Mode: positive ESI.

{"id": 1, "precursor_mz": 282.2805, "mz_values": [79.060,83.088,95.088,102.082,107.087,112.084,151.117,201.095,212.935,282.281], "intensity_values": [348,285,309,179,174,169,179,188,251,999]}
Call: No confident formula. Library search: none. RT 8.5 min.

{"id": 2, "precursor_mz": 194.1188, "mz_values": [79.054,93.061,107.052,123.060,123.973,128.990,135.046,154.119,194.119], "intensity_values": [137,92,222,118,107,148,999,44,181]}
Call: Losses from the precursor: C3H9N to 135.046. Formula candidates: C11H16NO2+ (40% of fragment height). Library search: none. RT 3.6 min.

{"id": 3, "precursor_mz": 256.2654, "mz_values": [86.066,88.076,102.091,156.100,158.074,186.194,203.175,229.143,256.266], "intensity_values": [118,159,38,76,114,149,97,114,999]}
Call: Ion formula probably C16H34NO+. Possibly formed in the source. RT 7.8 min.

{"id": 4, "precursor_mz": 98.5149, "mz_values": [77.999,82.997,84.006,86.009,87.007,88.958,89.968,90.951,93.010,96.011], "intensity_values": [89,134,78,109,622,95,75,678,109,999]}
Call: No confident formula. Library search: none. RT 10.0 min.

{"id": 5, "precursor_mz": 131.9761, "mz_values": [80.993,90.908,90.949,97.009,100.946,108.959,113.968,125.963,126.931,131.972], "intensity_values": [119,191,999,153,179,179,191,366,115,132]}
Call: Likely inorganic or metal-containing ion. Confidence 0.80. RT 10.5 min.

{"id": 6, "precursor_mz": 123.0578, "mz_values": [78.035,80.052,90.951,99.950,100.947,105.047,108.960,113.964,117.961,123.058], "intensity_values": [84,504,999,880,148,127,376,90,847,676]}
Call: Losses from the precursor: H2O to 105.047, HNCO to 80.052. No confident formula. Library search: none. RT 9.7 min.

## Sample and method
Mass spectrometer: maXis
Sample: run type: blank
Project: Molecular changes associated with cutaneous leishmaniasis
